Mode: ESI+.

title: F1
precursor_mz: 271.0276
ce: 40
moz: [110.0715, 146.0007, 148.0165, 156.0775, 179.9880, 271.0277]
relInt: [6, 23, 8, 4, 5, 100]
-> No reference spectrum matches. No formula scored well. Elutes at 9.9 min.

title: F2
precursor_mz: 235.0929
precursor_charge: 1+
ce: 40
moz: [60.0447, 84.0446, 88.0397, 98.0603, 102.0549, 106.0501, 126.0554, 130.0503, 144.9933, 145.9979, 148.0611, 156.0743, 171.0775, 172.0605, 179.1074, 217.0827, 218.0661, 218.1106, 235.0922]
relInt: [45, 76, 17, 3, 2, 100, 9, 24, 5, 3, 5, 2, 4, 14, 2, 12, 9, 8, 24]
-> [M+H]+ of C8H14N2O6; a weak lead is H-glu-ser-oh, NC(CCC(=O)O)C(=O)NC(CO)C(=O)O or something close to it. Class: Carboxylic acids and derivatives. Confidence 0.68. Elutes at 9.9 min.
Ranked candidates for C8H14N2O6 [M+H]+: H-glu-ser-oh, NC(CCC(=O)O)C(=O)NC(CO)C(=O)O: 68% | NC(CCC(=O)NC(CO)C(=O)O)C(=O)O: 3% | something else: 29%
Peaks: 60.0447 = C2H6NO+ | 84.0446 = C4H6NO+ | 88.0397 = C3H6NO2+ | 106.0501 = C3H8NO3+ | 126.0554 = C6H8NO2+ | 130.0503 = C5H8NO3+ | 148.0611 = C5H10NO4+ (loss of C3H5NO2) | 171.0775 = C7H11N2O3+ (loss of CH2O2 + H2O) | 172.0605 = C7H10NO4+ (loss of CH5NO2) | 217.0827 = C8H13N2O5+ (loss of H2O) | 218.0661 = C8H12NO6+ (loss of NH3) | 235.0922 = C8H15N2O6+ precursor

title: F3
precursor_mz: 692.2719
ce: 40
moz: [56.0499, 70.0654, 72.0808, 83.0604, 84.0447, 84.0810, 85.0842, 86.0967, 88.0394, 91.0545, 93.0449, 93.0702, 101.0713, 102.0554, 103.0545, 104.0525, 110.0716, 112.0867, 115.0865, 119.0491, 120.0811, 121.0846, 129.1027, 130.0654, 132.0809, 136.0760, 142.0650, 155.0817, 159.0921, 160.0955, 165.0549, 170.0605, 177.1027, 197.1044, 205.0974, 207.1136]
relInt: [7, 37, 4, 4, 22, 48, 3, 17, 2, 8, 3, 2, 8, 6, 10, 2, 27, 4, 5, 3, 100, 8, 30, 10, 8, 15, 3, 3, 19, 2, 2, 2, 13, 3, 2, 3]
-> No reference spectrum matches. Candidate ion formulas, none certain: C25H46N3O19+, score 0.30. Low-mass fragments fit 159.0921 C10H11N2+, 136.0760 C8H10NO+, 132.0809 C9H10N+, 130.0654 C9H8N+, 129.1027 C6H13N2O+, 120.0811 C8H10N+, 110.0716 C5H8N3+, 103.0545 C8H7+, 102.0554 C4H8NO2+, 101.0713 C4H9N2O+, 91.0545 C7H7+, 86.0967 C5H12N+, 84.0810 C5H10N+, 84.0447 C4H6NO+, 70.0654 C4H8N+, 56.0499 C3H6N+. The spectrum may be mixed. Elutes at 9.9 min.

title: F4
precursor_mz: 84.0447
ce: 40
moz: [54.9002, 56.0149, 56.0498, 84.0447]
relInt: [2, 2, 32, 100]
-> Likely formula C4H5NO ([M+H]+, ion C4H6NO+). Confidence 0.71. Elutes at 10.0 min.
Ranked candidates for C4H5NO [M+H]+: allyl isocyanate, C=CCN=C=O: 6% | 3-methylideneazetidin-2-one, C=C1CNC1=O: 4% | 3-ethenylaziridin-2-one, C=CC1NC1=O: 3% | something else: 87%
Peaks: 56.0498 = C3H6N+ (loss of CO) | 84.0447 = C4H6NO+ precursor

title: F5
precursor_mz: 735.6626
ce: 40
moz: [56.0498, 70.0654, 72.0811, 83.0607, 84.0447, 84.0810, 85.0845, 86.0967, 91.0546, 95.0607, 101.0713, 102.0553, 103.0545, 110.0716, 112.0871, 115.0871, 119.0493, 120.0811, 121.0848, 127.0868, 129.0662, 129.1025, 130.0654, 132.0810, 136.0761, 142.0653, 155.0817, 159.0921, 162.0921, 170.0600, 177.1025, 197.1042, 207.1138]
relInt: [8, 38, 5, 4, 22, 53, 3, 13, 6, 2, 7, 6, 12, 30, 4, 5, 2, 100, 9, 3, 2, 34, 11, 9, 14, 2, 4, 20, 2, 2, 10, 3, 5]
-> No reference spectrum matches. No formula scored well. Low-mass fragments fit 159.0921 C10H11N2+, 136.0761 C8H10NO+, 132.0810 C9H10N+, 130.0654 C9H8N+, 129.1025 C6H13N2O+, 120.0811 C8H10N+, 110.0716 C5H8N3+, 103.0545 C8H7+, 102.0553 C4H8NO2+, 101.0713 C4H9N2O+, 91.0546 C7H7+, 86.0967 C5H12N+, 84.0810 C5H10N+, 84.0447 C4H6NO+, 72.0811 C4H10N+, 70.0654 C4H8N+, 56.0498 C3H6N+. The spectrum may be mixed. Elutes at 9.9 min.

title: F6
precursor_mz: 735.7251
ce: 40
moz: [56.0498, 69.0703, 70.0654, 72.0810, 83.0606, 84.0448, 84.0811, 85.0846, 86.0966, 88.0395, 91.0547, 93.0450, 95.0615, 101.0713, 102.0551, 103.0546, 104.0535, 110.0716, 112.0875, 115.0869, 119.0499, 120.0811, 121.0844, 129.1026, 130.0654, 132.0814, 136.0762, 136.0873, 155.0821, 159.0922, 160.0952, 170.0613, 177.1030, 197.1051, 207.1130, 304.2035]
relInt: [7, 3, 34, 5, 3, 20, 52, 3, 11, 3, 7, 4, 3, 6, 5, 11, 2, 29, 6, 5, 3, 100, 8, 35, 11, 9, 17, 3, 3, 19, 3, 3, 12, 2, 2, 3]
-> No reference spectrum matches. No formula scored well. Low-mass fragments fit 159.0922 C10H11N2+, 136.0762 C8H10NO+, 132.0814 C9H10N+, 130.0654 C9H8N+, 129.1026 C6H13N2O+, 120.0811 C8H10N+, 115.0869 C5H11N2O+, 112.0875 C5H10N3+, 110.0716 C5H8N3+, 103.0546 C8H7+, 102.0551 C4H8NO2+, 101.0713 C4H9N2O+, 91.0547 C7H7+, 86.0966 C5H12N+, 84.0811 C5H10N+, 84.0448 C4H6NO+, 72.0810 C4H10N+, 70.0654 C4H8N+, 56.0498 C3H6N+. The spectrum may be mixed. Elutes at 9.9 min.

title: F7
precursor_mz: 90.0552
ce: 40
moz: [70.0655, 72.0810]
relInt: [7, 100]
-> Ion formula C3H8NO2+; adduct and structure open. Much of the strong signal is not assigned to this ion. Elutes at 9.9 min.

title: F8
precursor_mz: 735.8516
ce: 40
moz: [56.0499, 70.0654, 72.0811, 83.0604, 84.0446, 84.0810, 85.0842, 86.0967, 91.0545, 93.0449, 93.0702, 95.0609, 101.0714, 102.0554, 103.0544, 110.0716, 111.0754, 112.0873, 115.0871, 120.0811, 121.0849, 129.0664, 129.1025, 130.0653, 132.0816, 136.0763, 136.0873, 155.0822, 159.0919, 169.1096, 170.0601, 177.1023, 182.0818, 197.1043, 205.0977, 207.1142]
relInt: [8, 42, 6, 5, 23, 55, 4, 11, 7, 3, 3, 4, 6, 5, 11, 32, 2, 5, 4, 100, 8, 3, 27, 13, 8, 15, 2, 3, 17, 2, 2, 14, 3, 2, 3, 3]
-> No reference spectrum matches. No formula scored well. Low-mass fragments fit 159.0919 C10H11N2+, 136.0763 C8H10NO+, 132.0816 C9H10N+, 130.0653 C9H8N+, 129.1025 C6H13N2O+, 120.0811 C8H10N+, 112.0873 C5H10N3+, 110.0716 C5H8N3+, 103.0544 C8H7+, 102.0554 C4H8NO2+, 101.0714 C4H9N2O+, 91.0545 C7H7+, 86.0967 C5H12N+, 84.0810 C5H10N+, 84.0446 C4H6NO+, 83.0604 C4H7N2+, 72.0811 C4H10N+, 70.0654 C4H8N+, 56.0499 C3H6N+. The spectrum may be mixed. Elutes at 10.0 min.

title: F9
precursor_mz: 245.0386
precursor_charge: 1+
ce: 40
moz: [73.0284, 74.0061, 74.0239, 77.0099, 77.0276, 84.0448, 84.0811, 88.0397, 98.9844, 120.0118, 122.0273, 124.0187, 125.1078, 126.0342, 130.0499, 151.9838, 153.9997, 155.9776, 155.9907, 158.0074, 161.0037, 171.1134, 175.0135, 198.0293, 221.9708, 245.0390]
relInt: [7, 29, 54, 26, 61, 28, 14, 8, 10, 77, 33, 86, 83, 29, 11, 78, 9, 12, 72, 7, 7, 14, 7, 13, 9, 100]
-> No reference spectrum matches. No formula scored well. Low-mass fragments fit 130.0499 C5H8NO3+, 88.0397 C3H6NO2+, 74.0239 C2H4NO2+, 73.0284 C3H5O2+. Elutes at 9.9 min.

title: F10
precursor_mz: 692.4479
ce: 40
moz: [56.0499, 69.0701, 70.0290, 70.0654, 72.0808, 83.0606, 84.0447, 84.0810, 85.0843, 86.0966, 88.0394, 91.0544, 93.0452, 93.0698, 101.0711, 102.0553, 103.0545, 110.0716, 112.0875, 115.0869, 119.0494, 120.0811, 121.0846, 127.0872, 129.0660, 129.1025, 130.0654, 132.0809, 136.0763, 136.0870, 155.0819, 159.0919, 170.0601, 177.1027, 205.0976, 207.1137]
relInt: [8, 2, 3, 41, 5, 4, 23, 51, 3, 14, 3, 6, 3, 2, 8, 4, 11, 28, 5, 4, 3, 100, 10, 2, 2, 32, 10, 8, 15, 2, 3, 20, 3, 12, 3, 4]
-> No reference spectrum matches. Candidate ion formulas, none certain: C37H62N3O9+, score 0.09. Low-mass fragments fit 159.0919 C10H11N2+, 136.0763 C8H10NO+, 132.0809 C9H10N+, 130.0654 C9H8N+, 129.1025 C6H13N2O+, 120.0811 C8H10N+, 112.0875 C5H10N3+, 110.0716 C5H8N3+, 103.0545 C8H7+, 101.0711 C4H9N2O+, 91.0544 C7H7+, 86.0966 C5H12N+, 84.0810 C5H10N+, 84.0447 C4H6NO+, 70.0654 C4H8N+, 56.0499 C3H6N+. The spectrum may be mixed. Elutes at 9.9 min.

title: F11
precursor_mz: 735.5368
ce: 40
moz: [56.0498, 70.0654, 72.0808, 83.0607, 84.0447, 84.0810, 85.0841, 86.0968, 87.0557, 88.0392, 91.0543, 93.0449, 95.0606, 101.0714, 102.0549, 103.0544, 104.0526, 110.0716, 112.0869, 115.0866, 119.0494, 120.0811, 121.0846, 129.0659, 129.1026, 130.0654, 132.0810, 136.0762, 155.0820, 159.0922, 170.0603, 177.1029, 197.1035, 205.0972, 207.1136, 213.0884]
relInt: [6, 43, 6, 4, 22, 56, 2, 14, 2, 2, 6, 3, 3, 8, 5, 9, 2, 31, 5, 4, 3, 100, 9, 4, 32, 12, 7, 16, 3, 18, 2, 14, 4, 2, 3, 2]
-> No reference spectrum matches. No formula scored well. Low-mass fragments fit 159.0922 C10H11N2+, 136.0762 C8H10NO+, 132.0810 C9H10N+, 130.0654 C9H8N+, 129.1026 C6H13N2O+, 120.0811 C8H10N+, 110.0716 C5H8N3+, 103.0544 C8H7+, 101.0714 C4H9N2O+, 91.0543 C7H7+, 86.0968 C5H12N+, 84.0810 C5H10N+, 84.0447 C4H6NO+, 72.0808 C4H10N+, 70.0654 C4H8N+, 56.0498 C3H6N+. The spectrum may be mixed. Elutes at 9.9 min.

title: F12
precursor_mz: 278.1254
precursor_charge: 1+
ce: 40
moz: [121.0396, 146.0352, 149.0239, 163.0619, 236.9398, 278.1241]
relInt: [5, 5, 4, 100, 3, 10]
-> Likely Queuine, Nc1nc2[nH]cc(CNC3C=CC(O)C3O)c2c(=O)[nH]1 (C12H15N5O3, [M+H]+). Class: Pyrrolopyrimidines. Confidence 0.83. Elutes at 9.9 min.
Ranked candidates for C12H15N5O3 [M+H]+: Queuine, Nc1nc2[nH]cc(CNC3C=CC(O)C3O)c2c(=O)[nH]1: 83% | something else: 17%
Peaks: 121.0396 = C6H5N2O+ | 146.0352 = C7H4N3O+ | 163.0619 = C7H7N4O+ | 278.1241 = C12H16N5O3+ precursor

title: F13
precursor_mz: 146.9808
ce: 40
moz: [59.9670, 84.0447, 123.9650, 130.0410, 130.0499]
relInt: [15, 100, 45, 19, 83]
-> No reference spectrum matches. No formula scored well. The spectrum may be mixed. Elutes at 10.0 min.

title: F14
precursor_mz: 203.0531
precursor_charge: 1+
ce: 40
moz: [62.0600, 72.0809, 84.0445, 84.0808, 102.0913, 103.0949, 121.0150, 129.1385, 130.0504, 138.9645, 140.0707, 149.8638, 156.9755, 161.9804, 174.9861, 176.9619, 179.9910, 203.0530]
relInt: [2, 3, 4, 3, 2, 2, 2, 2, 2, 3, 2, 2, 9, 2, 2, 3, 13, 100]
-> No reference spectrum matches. No formula scored well. Low-mass fragments fit 130.0504 C5H8NO3+, 84.0445 C4H6NO+. Elutes at 10.0 min.

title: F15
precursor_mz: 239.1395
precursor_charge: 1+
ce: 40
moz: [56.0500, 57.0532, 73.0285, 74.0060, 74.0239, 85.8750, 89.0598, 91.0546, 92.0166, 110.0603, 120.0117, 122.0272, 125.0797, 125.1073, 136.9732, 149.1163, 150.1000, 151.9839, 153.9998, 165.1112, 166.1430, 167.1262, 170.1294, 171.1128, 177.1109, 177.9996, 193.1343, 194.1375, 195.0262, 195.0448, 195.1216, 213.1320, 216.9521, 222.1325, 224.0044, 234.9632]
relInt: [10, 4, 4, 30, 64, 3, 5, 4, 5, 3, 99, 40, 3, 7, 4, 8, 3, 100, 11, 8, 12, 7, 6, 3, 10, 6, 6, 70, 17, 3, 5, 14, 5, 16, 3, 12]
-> Ion formula probably C12H19N2O3+. The call may need more than this one scan. Much of the strong signal is not assigned to this ion. Elutes at 9.9 min.

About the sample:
Acquired on: Thermo Q Exactive HF-X Orbitrap
This injection: method: positive ion data-dependent MS/MS; run type: pooled QC; chromatography: HILIC; SeQuant ZIC- pHILIC (150 x 2.1mm,5um); material: Blood (serum)
Data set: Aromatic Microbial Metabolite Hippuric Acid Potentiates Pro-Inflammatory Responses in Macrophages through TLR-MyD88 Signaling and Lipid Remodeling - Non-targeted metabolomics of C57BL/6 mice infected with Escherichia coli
